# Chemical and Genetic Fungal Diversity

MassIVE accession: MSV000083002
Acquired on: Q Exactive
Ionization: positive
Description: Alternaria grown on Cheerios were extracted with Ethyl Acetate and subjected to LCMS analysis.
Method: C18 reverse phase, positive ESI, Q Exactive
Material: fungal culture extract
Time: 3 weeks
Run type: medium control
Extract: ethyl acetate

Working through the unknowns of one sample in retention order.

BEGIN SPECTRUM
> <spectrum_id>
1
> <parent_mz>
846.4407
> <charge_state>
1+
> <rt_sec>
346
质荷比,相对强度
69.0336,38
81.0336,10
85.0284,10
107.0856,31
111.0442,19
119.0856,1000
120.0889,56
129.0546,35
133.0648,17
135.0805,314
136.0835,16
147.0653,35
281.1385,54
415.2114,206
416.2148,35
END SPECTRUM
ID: Tentatively Dimethyldibenzylidene sorbitol, Cc1ccc(C2OC3COC(c4ccc(C)c(C)c4)OC3C(C(O)CO)O2)cc1C or a related isomer (C24H30O6, [2M+NH4]+). Another ion of the same compound would help confirm this.
Peak assignments: 415.2114: C24H31O6+; 281.1385: C15H21O5+; 135.0805: C9H11O+; 119.0856: C9H11+

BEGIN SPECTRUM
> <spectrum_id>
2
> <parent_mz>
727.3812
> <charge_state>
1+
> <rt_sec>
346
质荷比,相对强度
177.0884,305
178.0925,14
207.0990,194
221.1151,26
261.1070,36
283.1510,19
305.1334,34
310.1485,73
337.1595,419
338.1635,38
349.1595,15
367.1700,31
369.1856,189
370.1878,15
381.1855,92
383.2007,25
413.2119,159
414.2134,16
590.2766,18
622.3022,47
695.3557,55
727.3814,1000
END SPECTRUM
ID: Tentative composition C27H52N12NaO10+.
Possible structures for C27H52N12O10 [M+Na]+ (probability): COCN(COC)c1nc(N(COC)COC)nc(N(COC)CN(COC)c2nc(N(COC)COC)nc(N(COC)COC)n2)n1 (0.46); not listed (0.54)
Peak assignments: 727.3814: C27H52N12NaO10+ (precursor); 695.3557: C26H48N12NaO9+ loss of CH4O; 622.3022: C23H41N11NaO8+; 310.1485: C11H21N5NaO4+; 261.1070: C9H14N6NaO2+

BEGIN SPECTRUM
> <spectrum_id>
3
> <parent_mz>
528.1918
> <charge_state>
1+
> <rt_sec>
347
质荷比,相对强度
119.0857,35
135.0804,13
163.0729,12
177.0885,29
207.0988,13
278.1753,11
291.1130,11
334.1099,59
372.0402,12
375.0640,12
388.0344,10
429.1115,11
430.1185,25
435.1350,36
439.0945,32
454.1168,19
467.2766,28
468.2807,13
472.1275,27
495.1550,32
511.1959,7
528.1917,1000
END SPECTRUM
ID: [M+Na]+ of C29H24FN7O; best candidate, uncertain: Adavivint, CC(C)CC(=O)Nc1cncc(-c2ccc3[nH]nc(-c4nc5c(-c6cccc(F)c6)cncc5[nH]4)c3c2)c1. A better scan would help confirm this.
Possible structures for C29H24FN7O [M+Na]+ (probability): Adavivint, CC(C)CC(=O)Nc1cncc(-c2ccc3[nH]nc(-c4nc5c(-c6cccc(F)c6)cncc5[nH]4)c3c2)c1 (0.56); not listed (0.44)
Peak assignments: 528.1917: C29H24FN7NaO+ (precursor); 430.1185: C23H14FN7Na+ loss of C6H10O; 429.1115: C25H15FN4NaO+ loss of C4H9N3; 207.0988: C8H11N6O+; 177.0885: C7H9N6+; 163.0729: C6H7N6+; 135.0804: C9H11O+

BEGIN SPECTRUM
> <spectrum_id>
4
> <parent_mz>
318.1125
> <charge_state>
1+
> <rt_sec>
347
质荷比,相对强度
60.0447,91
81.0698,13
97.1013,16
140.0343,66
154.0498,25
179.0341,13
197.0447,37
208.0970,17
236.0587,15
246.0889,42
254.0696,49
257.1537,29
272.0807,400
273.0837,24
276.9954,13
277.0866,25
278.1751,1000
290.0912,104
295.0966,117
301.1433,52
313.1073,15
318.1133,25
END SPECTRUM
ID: By mass alone: 140.0343 C6H6NO3+, 60.0447 C2H6NO+.

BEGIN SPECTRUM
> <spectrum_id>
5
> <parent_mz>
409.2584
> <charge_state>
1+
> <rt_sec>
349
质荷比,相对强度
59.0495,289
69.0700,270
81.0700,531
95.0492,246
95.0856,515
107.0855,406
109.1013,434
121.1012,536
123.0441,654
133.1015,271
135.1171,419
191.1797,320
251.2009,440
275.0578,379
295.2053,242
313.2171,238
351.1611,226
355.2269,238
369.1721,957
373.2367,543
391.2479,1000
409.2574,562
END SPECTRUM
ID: C23H37O6+; most likely C23H36O6 as [M+H]+. No structure assigned.
Peak assignments: 409.2574: C23H37O6+ (precursor); 391.2479: C23H35O5+ loss of H2O; 373.2367: C23H33O4+ loss of 2 H2O; 355.2269: C23H31O3+ loss of 3 H2O; 313.2171: C21H29O2+ loss of C2H8O4; 295.2053: C21H27O+; 251.2009: C16H27O2+; 191.1797: C14H23+; 135.1171: C10H15+; 133.1015: C10H13+; 123.0441: C7H7O2+; 121.1012: C9H13+; 109.1013: C8H13+; 107.0855: C8H11+; 95.0856: C7H11+; 95.0492: C6H7O+; 81.0700: C6H9+; 69.0700: C5H9+; 59.0495: C3H7O+

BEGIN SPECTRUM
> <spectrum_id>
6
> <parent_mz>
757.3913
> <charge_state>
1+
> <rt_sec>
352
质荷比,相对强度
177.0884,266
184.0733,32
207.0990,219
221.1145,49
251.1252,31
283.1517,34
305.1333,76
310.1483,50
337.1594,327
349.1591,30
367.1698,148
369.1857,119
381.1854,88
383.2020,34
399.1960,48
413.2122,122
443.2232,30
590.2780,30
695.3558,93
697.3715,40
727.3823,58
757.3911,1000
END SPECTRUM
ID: Losses from the precursor: CH2O to 727.3823, C2H4O2 to 697.3715. Candidate ion formulas, none certain: C43H58NaO10+ (93% of fragment height).

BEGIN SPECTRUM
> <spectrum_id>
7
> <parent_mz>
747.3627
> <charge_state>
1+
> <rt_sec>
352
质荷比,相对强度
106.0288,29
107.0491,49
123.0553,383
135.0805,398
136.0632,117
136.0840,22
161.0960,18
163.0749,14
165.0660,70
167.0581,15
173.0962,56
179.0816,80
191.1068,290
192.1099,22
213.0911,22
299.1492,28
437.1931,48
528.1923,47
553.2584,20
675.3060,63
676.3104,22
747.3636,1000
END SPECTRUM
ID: By mass alone: 135.0805 C9H11O+, 123.0553 C6H7N2O+, 107.0491 C7H7O+.

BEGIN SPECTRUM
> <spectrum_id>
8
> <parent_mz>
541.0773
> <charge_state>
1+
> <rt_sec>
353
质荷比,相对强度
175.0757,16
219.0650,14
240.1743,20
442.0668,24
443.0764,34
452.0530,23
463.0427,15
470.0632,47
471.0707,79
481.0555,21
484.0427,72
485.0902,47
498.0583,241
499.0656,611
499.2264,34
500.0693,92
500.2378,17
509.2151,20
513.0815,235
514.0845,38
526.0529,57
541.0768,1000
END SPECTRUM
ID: C29H17O11+; most likely C29H16O11 as [M+H]+. No structure assigned.
Peak assignments: 541.0768: C29H17O11+ (precursor); 513.0815: C28H17O10+ loss of CO; 499.0656: C27H15O10+ loss of C2H2O; 498.0583: C27H14O10+•; 471.0707: C26H15O9+ loss of C3H2O2; 443.0764: C25H15O8+ loss of C4H2O3

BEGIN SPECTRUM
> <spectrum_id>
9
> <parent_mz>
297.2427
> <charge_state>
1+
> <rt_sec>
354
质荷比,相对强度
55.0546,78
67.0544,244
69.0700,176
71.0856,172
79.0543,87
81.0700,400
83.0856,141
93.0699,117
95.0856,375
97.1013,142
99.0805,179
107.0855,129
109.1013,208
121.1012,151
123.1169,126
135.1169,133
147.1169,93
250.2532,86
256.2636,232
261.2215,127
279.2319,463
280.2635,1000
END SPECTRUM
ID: The ion is C18H33O3+.
Peak assignments: 279.2319: C18H31O2+ loss of H2O; 261.2215: C18H29O+ loss of 2 H2O; 147.1169: C11H15+; 135.1169: C10H15+; 123.1169: C9H15+; 121.1012: C9H13+; 109.1013: C8H13+; 107.0855: C8H11+; 99.0805: C6H11O+; 97.1013: C7H13+; 95.0856: C7H11+; 93.0699: C7H9+; 83.0856: C6H11+; 81.0700: C6H9+; 79.0543: C6H7+; 71.0856: C5H11+; 69.0700: C5H9+; 67.0544: C5H7+; 55.0546: C4H7+

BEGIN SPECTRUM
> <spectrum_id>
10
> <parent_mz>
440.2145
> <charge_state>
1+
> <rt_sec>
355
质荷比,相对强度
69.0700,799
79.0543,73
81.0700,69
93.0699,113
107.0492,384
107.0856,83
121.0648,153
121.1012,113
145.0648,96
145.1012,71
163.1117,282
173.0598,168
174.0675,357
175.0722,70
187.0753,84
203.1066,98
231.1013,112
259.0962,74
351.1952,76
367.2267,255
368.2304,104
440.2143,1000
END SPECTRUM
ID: Tentative composition C26H31O6+. The selected precursor is its M+1 isotope peak.

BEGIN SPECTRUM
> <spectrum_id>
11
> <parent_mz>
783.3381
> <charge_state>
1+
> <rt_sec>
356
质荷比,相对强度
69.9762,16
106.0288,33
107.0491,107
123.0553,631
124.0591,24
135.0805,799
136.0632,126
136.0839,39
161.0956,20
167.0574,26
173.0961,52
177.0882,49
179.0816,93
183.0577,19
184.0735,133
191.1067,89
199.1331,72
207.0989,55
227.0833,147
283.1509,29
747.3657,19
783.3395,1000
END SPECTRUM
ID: By mass alone: 135.0805 C9H11O+, 123.0553 C6H7N2O+, 107.0491 C7H7O+.

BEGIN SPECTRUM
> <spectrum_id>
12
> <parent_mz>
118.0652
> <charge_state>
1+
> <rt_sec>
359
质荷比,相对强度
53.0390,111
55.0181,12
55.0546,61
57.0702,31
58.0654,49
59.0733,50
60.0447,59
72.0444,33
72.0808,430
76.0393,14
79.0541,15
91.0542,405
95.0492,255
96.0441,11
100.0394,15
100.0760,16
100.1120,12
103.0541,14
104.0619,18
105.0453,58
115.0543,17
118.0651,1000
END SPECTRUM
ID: Tentative composition C8H8N+.

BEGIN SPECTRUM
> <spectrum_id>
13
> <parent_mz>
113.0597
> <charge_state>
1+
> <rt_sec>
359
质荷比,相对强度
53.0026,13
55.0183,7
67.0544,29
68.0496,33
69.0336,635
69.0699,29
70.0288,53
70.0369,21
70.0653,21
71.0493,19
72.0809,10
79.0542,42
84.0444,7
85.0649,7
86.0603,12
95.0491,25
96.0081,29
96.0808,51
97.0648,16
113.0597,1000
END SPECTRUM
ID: [M+H-H2O]+ of C6H10O3; best candidate, uncertain: (Hydroxyethyl)methacrylate, C=C(C)C(=O)OCCO.
Possible structures for C6H10O3 [M+H-H2O]+ (probability): (Hydroxyethyl)methacrylate, C=C(C)C(=O)OCCO (0.67); not listed (0.33)
Peak assignments: 113.0597: C6H9O2+ (precursor); 95.0491: C6H7O+ loss of H2O; 69.0699: C5H9+ loss of CO2; 69.0336: C4H5O+ loss of C2H4O; 67.0544: C5H7+ loss of CH2O2

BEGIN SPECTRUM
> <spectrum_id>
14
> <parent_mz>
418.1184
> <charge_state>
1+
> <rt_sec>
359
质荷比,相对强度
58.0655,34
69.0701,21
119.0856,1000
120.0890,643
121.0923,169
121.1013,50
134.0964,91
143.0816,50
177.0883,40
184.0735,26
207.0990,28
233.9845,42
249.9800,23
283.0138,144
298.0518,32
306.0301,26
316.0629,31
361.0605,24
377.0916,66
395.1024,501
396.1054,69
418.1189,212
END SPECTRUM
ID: By mass alone: 143.0816 C6H11N2O2+, 134.0964 C9H12N+, 119.0856 C9H11+.

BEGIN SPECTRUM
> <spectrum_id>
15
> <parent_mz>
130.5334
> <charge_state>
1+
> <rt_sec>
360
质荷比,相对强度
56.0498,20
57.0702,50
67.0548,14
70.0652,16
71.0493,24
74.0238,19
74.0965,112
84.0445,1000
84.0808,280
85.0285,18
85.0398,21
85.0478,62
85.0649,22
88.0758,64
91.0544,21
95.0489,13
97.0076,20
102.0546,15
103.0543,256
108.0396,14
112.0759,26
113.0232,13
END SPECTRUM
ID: Unknown.
